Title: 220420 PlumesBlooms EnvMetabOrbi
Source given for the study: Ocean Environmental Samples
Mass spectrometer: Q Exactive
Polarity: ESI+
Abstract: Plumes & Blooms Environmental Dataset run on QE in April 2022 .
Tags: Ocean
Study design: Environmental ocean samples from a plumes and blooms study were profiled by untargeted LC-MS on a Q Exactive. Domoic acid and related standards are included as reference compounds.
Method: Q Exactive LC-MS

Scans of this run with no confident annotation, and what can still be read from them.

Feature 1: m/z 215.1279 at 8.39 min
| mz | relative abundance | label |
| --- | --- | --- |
| 81.070 | 413 | C6H9+ |
| 82.073 | 314 |  |
| 83.086 | 149 | C6H11+ |
| 84.089 | 107 |  |
| 85.065 | 174 | C5H9O+ |
| 95.086 | 785 | C7H11+ |
| 96.089 | 821 |  |
| 97.065 | 125 | C6H9O+ |
| 99.044 | 999 | C5H7O2+ |
| 109.101 | 186 | C8H13+ |
| 110.105 | 171 |  |
| 115.039 | 97 | C5H7O3+ |
| 119.086 | 118 | C9H11+ |
| 120.089 | 180 |  |
| 134.105 | 170 |  |
| 137.096 | 94 | C9H13O+ |
| 138.136 | 127 |  |
| 155.107 | 232 | C9H15O2+ |
| 162.136 | 790 |  |
| 180.147 | 352 |  |
| 183.102 | 656 | C10H15O3+ |
| 198.157 | 163 |  |
Likely formula C11H18O4 ([M+H]+, ion C11H19O4+).

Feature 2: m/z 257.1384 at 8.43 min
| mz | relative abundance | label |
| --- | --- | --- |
| 81.070 | 89 | C6H9+ |
| 85.065 | 118 | C5H9O+ |
| 93.070 | 65 | C7H9+ |
| 95.086 | 72 | C7H11+ |
| 99.044 | 748 | C5H7O2+ |
| 105.070 | 66 | C8H9+ |
| 107.086 | 49 | C8H11+ |
| 111.080 | 145 | C7H11O+ |
| 119.086 | 65 | C9H11+ |
| 121.101 | 125 | C9H13+ |
| 133.101 | 52 | C10H13+ |
| 147.117 | 93 | C11H15+ |
| 149.096 | 49 | C10H13O+ |
| 161.133 | 171 | C12H17+ |
| 165.091 | 433 | C10H13O2+ |
| 179.143 | 215 | C12H19O+ |
| 189.127 | 94 |  |
| 193.086 | 999 | C11H13O3+ |
| 207.138 | 165 |  |
| 211.169 | 76 |  |
| 225.112 | 492 | C12H17O4+ |
| 239.164 | 446 |  |
Likely formula C13H20O5 ([M+H]+, ion C13H21O5+).

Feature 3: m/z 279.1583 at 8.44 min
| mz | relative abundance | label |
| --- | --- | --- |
| 107.085 | 45 | C8H11+ |
| 119.085 | 54 | C9H11+ |
| 135.080 | 39 |  |
| 145.101 | 36 |  |
| 149.023 | 423 | C8H5O3+ |
| 152.071 | 41 |  |
| 159.117 | 41 | C12H15+ |
| 161.096 | 50 | C11H13O+ |
| 163.075 | 100 | C10H11O2+ |
| 173.132 | 43 | C13H17+ |
| 177.091 | 50 | C11H13O2+ |
| 191.106 | 36 |  |
| 201.128 | 41 | C14H17O+ |
| 205.122 | 999 | C13H17O2+ |
| 215.144 | 42 | C15H19O+ |
| 219.057 | 87 |  |
| 219.138 | 79 | C14H19O2+ |
| 223.097 | 47 | C12H15O4+ |
| 233.154 | 87 | C15H21O2+ |
| 261.149 | 112 | C16H21O3+ |
| 265.145 | 58 |  |
| 279.158 | 617 | precursor |
Likely formula C16H22O4 ([M+H]+, ion C16H23O4+).

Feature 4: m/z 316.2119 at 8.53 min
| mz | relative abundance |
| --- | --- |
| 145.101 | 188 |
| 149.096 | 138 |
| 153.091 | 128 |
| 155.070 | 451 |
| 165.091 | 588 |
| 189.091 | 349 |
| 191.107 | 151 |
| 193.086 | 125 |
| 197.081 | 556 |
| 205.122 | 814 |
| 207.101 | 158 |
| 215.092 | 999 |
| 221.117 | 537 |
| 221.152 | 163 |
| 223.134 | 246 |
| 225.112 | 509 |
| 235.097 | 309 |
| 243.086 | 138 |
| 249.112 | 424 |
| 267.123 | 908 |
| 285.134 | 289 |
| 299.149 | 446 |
Likely formula C16H26O5 ([M+NH4]+, ion C16H30NO5+).

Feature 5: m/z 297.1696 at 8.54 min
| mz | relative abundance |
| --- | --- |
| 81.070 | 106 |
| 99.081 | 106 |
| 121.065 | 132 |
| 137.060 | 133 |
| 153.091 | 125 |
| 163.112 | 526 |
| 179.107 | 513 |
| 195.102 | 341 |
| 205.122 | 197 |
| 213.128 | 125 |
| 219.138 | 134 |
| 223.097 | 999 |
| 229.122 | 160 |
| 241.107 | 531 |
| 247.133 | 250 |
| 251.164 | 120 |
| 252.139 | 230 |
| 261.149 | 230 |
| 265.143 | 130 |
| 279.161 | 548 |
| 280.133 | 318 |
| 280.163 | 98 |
Neutral losses: CH4O to 265.143, 2 H2O to 261.149, CH2O2 to 251.164, C4H8 to 241.107. Small ions: 163.112 C11H15O+, 153.091 C9H13O2+, 137.060 C8H9O2+, 121.065 C8H9O+, 99.081 C6H11O+, 81.070 C6H9+.

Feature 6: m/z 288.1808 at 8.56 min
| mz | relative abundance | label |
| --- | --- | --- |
| 85.101 | 68 | C6H13+ |
| 88.076 | 713 |  |
| 106.086 | 999 |  |
| 215.092 | 25 |  |
| 227.201 | 148 |  |
| 270.279 | 47 |  |
Composition C14H26NO5+; not identified further. A better scan would help confirm this.

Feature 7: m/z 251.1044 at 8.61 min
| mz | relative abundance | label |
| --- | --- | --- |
| 81.070 | 203 | C6H9+ |
| 95.086 | 214 | C7H11+ |
| 105.070 | 172 | C8H9+ |
| 107.086 | 254 | C8H11+ |
| 109.065 | 229 | C7H9O+ |
| 121.101 | 225 | C9H13+ |
| 133.102 | 241 | C10H13+ |
| 145.101 | 192 | C11H13+ |
| 149.096 | 226 | C10H13O+ |
| 159.117 | 193 | C12H15+ |
| 177.091 | 254 |  |
| 191.106 | 217 |  |
| 191.143 | 273 |  |
| 193.123 | 179 | C12H17O2+ |
| 195.065 | 294 |  |
| 195.102 | 196 |  |
| 205.123 | 213 |  |
| 205.159 | 241 |  |
| 219.138 | 187 |  |
| 233.118 | 177 |  |
| 233.154 | 541 |  |
| 251.104 | 999 | precursor |
Tentative composition C12H20KO3+. This ion alone may not settle the call.

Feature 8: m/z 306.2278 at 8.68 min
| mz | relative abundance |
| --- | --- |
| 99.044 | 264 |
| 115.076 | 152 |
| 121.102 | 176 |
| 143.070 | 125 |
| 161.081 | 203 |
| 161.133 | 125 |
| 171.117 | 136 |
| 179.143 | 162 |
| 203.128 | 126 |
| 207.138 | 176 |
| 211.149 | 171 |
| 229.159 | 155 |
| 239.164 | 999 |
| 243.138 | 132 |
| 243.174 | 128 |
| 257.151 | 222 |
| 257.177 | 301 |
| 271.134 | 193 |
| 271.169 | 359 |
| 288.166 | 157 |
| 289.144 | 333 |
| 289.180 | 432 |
Small ions: 115.076 C6H11O2+, 99.044 C5H7O2+.

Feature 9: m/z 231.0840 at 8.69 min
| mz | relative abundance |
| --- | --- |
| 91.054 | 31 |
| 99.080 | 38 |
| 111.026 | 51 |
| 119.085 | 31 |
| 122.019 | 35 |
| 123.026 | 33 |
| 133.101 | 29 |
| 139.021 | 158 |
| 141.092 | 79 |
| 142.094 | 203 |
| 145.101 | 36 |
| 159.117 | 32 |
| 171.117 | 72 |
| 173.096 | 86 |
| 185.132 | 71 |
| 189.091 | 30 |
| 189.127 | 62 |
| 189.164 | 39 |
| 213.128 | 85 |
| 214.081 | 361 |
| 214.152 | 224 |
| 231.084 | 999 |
Small ions: 171.117 C13H15+, 159.117 C12H15+, 145.101 C11H13+, 119.085 C9H11+, 99.080 C6H11O+, 91.054 C7H7+.

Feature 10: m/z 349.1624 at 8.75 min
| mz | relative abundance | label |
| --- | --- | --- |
| 119.086 | 135 | C9H11+ |
| 141.016 | 174 | C4H6NaO4+ |
| 153.016 | 999 | C5H6NaO4+ |
| 173.096 | 139 | C12H13O+ |
| 193.086 | 223 | C11H13O3+ |
| 203.107 | 166 | C13H15O2+ |
| 211.148 | 167 | C16H19+ |
| 219.102 | 262 | C13H15O3+ |
| 221.117 | 194 | C13H17O3+ |
| 229.123 | 179 | C15H17O2+ |
| 247.097 | 132 | C14H15O4+ |
| 257.154 | 435 | C17H21O2+ |
| 261.149 | 130 | C16H21O3+ |
| 265.107 | 117 | C14H17O5+ |
| 269.190 | 127 |  |
| 275.164 | 228 | C17H23O3+ |
| 285.185 | 284 |  |
| 293.100 | 302 | C13H18NaO6+ |
| 303.195 | 140 |  |
| 313.180 | 260 |  |
| 331.192 | 407 |  |
| 349.164 | 909 | precursor |
Likely formula C17H26O6 ([M+Na]+, ion C17H26NaO6+).

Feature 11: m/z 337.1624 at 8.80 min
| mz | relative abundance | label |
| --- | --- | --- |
| 93.070 | 23 |  |
| 105.070 | 47 | C8H9+ |
| 107.086 | 21 |  |
| 109.101 | 24 |  |
| 119.086 | 51 | C9H11+ |
| 121.101 | 54 | C9H13+ |
| 131.086 | 40 | C10H11+ |
| 133.101 | 32 |  |
| 151.112 | 25 |  |
| 173.133 | 80 | C13H17+ |
| 237.110 | 999 | C11H18NaO4+ |
| 263.089 | 29 |  |
| 276.996 | 24 |  |
| 281.100 | 300 | C12H18NaO6+ |
| 302.183 | 20 |  |
| 319.153 | 183 | C16H24NaO5+ |
| 319.191 | 33 |  |
| 320.194 | 33 |  |
| 337.163 | 394 | precursor |
Tentative composition C16H26NaO6+.

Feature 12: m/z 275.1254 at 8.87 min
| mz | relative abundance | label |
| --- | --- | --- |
| 86.097 | 57 |  |
| 95.086 | 55 | C7H11+ |
| 109.101 | 59 | C8H13+ |
| 133.101 | 49 | C10H13+ |
| 135.081 | 50 | C9H11O+ |
| 145.102 | 73 | C11H13+ |
| 159.117 | 50 | C12H15+ |
| 171.117 | 51 | C13H15+ |
| 173.097 | 54 | C12H13O+ |
| 173.133 | 62 | C13H17+ |
| 175.145 | 62 |  |
| 187.112 | 92 | C13H15O+ |
| 187.149 | 61 |  |
| 201.128 | 57 | C14H17O+ |
| 215.107 | 99 | C14H15O2+ |
| 215.143 | 78 |  |
| 229.123 | 46 |  |
| 229.159 | 77 |  |
| 233.152 | 48 |  |
| 243.099 | 714 | C13H16NaO3+ |
| 257.154 | 149 |  |
| 275.126 | 999 | precursor |
Tentative composition C14H20NaO4+.

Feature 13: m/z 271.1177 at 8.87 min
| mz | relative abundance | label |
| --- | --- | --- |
| 81.070 | 170 | C6H9+ |
| 93.070 | 157 | C7H9+ |
| 95.086 | 265 | C7H11+ |
| 99.080 | 274 | C6H11O+ |
| 121.101 | 156 | C9H13+ |
| 123.081 | 153 | C8H11O+ |
| 137.096 | 191 | C9H13O+ |
| 151.112 | 184 | C10H15O+ |
| 155.034 | 266 | C7H7O4+ |
| 161.133 | 192 |  |
| 165.091 | 606 | C10H13O2+ |
| 169.122 | 232 | C10H17O2+ |
| 171.117 | 147 |  |
| 183.102 | 137 | C10H15O3+ |
| 189.128 | 308 |  |
| 193.086 | 769 | C11H13O3+ |
| 197.044 | 230 | C9H9O5+ |
| 207.138 | 402 |  |
| 211.096 | 999 | C11H15O4+ |
| 215.055 | 422 | C9H11O6+ |
| 230.248 | 542 |  |
| 235.170 | 420 |  |
Likely formula C13H18O6 ([M+H]+, ion C13H19O6+).

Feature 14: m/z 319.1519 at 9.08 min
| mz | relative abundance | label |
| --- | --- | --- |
| 81.070 | 57 | C6H9+ |
| 95.086 | 61 | C7H11+ |
| 105.070 | 52 | C8H9+ |
| 107.086 | 56 | C8H11+ |
| 109.101 | 70 | C8H13+ |
| 113.060 | 156 | C6H9O2+ |
| 114.063 | 76 |  |
| 119.086 | 52 | C9H11+ |
| 121.101 | 64 | C9H13+ |
| 145.101 | 54 | C11H13+ |
| 157.101 | 56 | C12H13+ |
| 171.117 | 66 | C13H15+ |
| 173.133 | 55 | C13H17+ |
| 199.097 | 55 | C10H15O4+ |
| 200.100 | 63 |  |
| 245.117 | 53 | C15H17O3+ |
| 255.175 | 56 |  |
| 257.152 | 999 | C15H22NaO2+ |
| 273.185 | 76 |  |
| 283.169 | 71 |  |
| 301.180 | 239 |  |
| 319.152 | 672 | precursor |
Tentative composition C16H24NaO5+.

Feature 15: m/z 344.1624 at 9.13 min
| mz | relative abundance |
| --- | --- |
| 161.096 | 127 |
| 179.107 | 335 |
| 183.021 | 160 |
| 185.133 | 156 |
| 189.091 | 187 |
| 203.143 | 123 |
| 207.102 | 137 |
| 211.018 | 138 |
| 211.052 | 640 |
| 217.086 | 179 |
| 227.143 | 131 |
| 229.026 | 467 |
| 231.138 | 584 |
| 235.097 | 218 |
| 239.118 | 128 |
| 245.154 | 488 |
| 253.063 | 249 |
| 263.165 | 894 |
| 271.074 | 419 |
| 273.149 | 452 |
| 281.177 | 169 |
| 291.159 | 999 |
Neutral losses: C2H8NO4P to 203.143.

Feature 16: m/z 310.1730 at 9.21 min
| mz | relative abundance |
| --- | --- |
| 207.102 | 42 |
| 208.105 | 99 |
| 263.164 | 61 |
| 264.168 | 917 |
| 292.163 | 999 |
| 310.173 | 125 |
Ranked ion formulas (unconfirmed): C13H25N3NaO4+ 0.13. Neutral losses: H2O to 292.163, CH2O2 to 264.168.

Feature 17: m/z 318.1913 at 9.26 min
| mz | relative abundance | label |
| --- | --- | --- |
| 81.070 | 40 | C6H9+ |
| 95.086 | 46 | C7H11+ |
| 97.101 | 21 |  |
| 101.060 | 27 |  |
| 109.101 | 21 |  |
| 111.044 | 21 |  |
| 113.060 | 999 | C6H9O2+ |
| 255.176 | 25 |  |
| 264.270 | 39 |  |
| 270.280 | 32 |  |
| 282.279 | 144 |  |
| 283.166 | 29 |  |
| 300.290 | 160 |  |
| 301.179 | 93 |  |
Likely formula C15H24O6 ([M+NH4]+, ion C15H28NO6+).

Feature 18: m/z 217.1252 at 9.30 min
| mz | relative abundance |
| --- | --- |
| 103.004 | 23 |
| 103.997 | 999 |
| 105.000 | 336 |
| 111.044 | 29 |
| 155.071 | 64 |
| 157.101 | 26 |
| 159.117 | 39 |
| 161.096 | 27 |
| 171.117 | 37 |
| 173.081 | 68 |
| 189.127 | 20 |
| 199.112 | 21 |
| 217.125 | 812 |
No confident match or formula.

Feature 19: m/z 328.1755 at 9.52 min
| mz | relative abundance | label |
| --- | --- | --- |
| 97.065 | 289 | C6H9O+ |
| 99.044 | 265 | C5H7O2+ |
| 99.080 | 85 | C6H11O+ |
| 135.080 | 88 | C9H11O+ |
| 153.018 | 108 | C7H5O4+ |
| 153.091 | 90 | C9H13O2+ |
| 163.076 | 232 | C10H11O2+ |
| 167.070 | 932 | C9H11O3+ |
| 181.086 | 232 | C10H13O3+ |
| 191.070 | 202 |  |
| 191.107 | 103 | C12H15O2+ |
| 199.060 | 322 | C9H11O5+ |
| 209.081 | 274 | C11H13O4+ |
| 209.117 | 315 | C12H17O3+ |
| 237.112 | 131 | C13H17O4+ |
| 247.170 | 96 |  |
| 251.128 | 499 | C14H19O4+ |
| 255.123 | 422 | C13H19O5+ |
| 265.180 | 615 |  |
| 293.139 | 868 | C16H21O5+ |
| 293.176 | 155 |  |
| 311.187 | 999 |  |
Tentative composition C16H26NO6+.

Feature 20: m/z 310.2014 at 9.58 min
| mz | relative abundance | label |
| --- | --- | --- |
| 117.054 | 67 | C5H9O3+ |
| 133.101 | 94 | C10H13+ |
| 135.044 | 85 | C8H7O2+ |
| 145.101 | 119 | C11H13+ |
| 147.117 | 77 | C11H15+ |
| 163.112 | 304 | C11H15O+ |
| 165.091 | 64 | C10H13O2+ |
| 173.096 | 361 |  |
| 175.112 | 425 | C12H15O+ |
| 177.091 | 84 | C11H13O2+ |
| 191.107 | 695 | C12H15O2+ |
| 201.091 | 443 |  |
| 209.117 | 94 | C12H17O3+ |
| 219.102 | 999 |  |
| 229.159 | 117 | C16H21O+ |
| 233.154 | 185 | C15H21O2+ |
| 237.112 | 428 | C13H17O4+ |
| 247.170 | 639 | C16H23O2+ |
| 265.180 | 911 | C16H25O3+ |
| 275.165 | 335 | C17H23O3+ |
| 293.175 | 787 | C17H25O4+ |
| 310.203 | 766 | precursor |
Likely formula C17H24O4 ([M+NH4]+, ion C17H28NO4+).

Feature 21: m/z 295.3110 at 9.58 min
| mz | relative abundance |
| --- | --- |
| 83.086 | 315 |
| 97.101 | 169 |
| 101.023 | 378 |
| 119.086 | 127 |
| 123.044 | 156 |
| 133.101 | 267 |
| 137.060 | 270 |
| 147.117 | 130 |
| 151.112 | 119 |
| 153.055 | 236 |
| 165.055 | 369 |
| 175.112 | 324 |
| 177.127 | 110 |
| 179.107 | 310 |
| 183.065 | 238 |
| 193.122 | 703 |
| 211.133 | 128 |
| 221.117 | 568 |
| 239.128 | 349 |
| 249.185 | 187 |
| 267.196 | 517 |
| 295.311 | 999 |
Tentative composition C19H39N2+. This ion alone may not settle the call. Some main peaks are unassigned, so the spectrum may be mixed.

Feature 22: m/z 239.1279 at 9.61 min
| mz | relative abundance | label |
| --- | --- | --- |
| 81.070 | 179 | C6H9+ |
| 95.086 | 520 | C7H11+ |
| 105.070 | 114 | C8H9+ |
| 107.086 | 158 | C8H11+ |
| 109.101 | 283 | C8H13+ |
| 119.086 | 159 | C9H11+ |
| 121.101 | 200 | C9H13+ |
| 123.081 | 168 | C8H11O+ |
| 123.117 | 273 | C9H15+ |
| 133.101 | 243 | C10H13+ |
| 147.117 | 113 | C11H15+ |
| 151.148 | 210 | C11H19+ |
| 153.055 | 246 | C8H9O3+ |
| 161.133 | 345 | C12H17+ |
| 165.055 | 179 | C9H9O3+ |
| 179.143 | 269 |  |
| 183.066 | 95 | C9H11O4+ |
| 183.102 | 371 | C10H15O3+ |
| 193.123 | 134 | C12H17O2+ |
| 207.138 | 999 |  |
| 221.117 | 277 | C13H17O3+ |
| 239.127 | 302 | precursor |
Composition C13H19O4+; not identified further.
